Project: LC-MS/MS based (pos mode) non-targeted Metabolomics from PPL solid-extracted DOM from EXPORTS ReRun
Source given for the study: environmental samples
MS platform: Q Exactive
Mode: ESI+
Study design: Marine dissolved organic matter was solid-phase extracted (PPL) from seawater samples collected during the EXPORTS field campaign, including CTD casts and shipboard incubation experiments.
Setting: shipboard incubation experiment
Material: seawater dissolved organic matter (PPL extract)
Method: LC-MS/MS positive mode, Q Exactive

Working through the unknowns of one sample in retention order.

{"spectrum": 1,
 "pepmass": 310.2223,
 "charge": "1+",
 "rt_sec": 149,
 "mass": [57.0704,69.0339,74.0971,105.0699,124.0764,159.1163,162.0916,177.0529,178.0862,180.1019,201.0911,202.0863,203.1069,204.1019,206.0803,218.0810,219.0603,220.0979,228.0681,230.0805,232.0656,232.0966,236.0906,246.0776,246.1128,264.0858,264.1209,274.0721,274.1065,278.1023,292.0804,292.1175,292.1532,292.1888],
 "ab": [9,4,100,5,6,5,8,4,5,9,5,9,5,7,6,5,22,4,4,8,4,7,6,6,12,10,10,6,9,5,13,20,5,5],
 "annotation": ["C4H9+","C4H5O+","C4H12N+","C8H9+","C7H10NO+ loss of C7H22O5","C12H15+ loss of C2H17NO6","C10H12NO+ loss of C4H20O5","","","","","","","","","","","","","","","","","","","","","","","","","","",""]}
Assignment: Ion formula probably C14H32NO6+. Estimated probability 0.53.

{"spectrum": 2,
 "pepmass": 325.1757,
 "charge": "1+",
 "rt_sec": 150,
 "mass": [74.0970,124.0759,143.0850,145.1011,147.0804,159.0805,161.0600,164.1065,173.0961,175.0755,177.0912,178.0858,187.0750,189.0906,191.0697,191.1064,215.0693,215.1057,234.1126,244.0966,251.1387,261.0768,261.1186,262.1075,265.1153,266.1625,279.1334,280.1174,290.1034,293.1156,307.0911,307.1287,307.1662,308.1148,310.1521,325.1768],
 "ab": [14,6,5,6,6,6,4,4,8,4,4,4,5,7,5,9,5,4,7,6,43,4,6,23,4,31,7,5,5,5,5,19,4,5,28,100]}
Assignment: Likely calcium adduct ion: CaC10H29N4O5+. Estimated probability 0.70.

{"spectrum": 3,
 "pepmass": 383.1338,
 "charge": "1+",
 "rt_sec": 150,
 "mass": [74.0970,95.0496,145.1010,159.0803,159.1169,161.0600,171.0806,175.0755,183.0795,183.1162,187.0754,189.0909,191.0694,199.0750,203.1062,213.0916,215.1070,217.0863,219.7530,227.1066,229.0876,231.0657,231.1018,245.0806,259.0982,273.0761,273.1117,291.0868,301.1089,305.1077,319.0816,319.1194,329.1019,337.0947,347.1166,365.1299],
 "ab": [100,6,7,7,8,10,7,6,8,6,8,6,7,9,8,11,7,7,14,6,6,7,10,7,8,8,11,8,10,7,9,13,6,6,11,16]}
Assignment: C18H23O9+; most likely C18H22O9 as [M+H]+. No structure assigned. Much of the strong signal is not assigned to this ion.

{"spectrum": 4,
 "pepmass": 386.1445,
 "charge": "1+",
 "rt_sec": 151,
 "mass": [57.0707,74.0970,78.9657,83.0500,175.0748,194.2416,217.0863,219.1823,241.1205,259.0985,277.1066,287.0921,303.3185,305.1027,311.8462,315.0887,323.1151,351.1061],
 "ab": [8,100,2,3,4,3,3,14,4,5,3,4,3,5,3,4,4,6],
 "annotation": ["C4H9+","","","","","","","","","","","","","C16H17O6+ loss of CH7NO3","","","",""]}
Assignment: Ion formula probably C17H24NO9+. This scan alone may not settle the call. Estimated probability 0.77.

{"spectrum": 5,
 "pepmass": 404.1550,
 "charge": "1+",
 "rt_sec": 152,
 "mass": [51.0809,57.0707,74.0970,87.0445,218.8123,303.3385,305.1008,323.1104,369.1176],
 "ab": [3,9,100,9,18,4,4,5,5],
 "annotation": ["","C4H9+","C4H12N+","C4H7O2+","","","","",""]}
Assignment: Ion formula probably C17H26NO10+. Another ion of the same compound would help confirm this. Estimated probability 0.69.

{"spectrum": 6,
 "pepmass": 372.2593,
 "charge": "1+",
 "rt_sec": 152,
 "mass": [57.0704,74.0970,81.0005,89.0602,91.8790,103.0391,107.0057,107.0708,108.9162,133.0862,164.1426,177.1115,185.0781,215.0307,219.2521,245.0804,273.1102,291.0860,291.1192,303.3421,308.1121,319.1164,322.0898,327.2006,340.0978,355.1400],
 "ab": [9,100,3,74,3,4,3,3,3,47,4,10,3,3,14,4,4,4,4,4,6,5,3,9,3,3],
 "annotation": ["C4H9+","","","C4H9O2+","","","","","","C6H13O3+","","","","","","","","","","","","","","","",""]}
Assignment: Ion formula probably C16H38NO8+. Estimated probability 0.64.

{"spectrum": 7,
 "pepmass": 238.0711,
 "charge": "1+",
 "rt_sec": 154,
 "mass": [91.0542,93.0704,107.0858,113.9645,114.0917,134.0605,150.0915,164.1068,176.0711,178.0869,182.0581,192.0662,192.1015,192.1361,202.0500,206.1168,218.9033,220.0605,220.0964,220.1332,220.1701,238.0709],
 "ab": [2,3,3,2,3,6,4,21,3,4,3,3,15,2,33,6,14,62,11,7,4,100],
 "annotation": ["","C7H9+ loss of C4H3NO5","C8H11+ loss of C3HNO5","","","C8H8NO+ loss of C3H4O4","C9H12NO+ loss of C2O4","","C10H10NO2+ loss of CH2O3","","","C10H10NO3+ loss of CH2O2","","","C11H8NO3+ loss of 2 H2O","","","C11H10NO4+ loss of H2O","","","","C11H12NO5+ (precursor)"]}
Assignment: Ion formula probably C11H12NO5+. Estimated probability 0.65.

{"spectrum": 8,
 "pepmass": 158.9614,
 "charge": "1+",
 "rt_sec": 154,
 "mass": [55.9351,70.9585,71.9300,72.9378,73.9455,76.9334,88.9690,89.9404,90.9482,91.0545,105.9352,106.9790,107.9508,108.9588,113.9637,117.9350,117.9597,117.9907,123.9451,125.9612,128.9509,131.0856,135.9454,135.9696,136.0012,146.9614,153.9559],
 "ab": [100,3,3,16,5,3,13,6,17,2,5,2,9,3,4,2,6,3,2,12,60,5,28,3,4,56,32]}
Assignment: Reads as inorganic or metal-containing ion. Estimated probability 0.80.
